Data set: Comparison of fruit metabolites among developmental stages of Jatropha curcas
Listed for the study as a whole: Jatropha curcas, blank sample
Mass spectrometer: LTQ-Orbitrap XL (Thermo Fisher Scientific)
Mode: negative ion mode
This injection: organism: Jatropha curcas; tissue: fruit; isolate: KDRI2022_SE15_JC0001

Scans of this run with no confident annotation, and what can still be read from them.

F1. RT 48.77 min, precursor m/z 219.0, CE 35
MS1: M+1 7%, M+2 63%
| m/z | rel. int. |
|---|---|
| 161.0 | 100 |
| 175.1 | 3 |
Composition C8H5Cl2O3-; not identified further. This scan alone may not settle the call.

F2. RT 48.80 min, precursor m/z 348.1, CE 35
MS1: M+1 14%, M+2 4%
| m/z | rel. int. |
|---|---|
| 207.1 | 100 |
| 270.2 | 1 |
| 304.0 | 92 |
Ion formula probably C16H18N3O4S-. This scan alone may not settle the call.

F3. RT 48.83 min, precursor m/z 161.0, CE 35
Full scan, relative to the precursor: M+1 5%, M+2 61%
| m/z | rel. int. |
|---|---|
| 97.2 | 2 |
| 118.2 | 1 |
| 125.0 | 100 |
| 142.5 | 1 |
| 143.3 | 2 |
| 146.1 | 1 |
Ion formula probably C6H3Cl2O-. May be an in-source fragment.
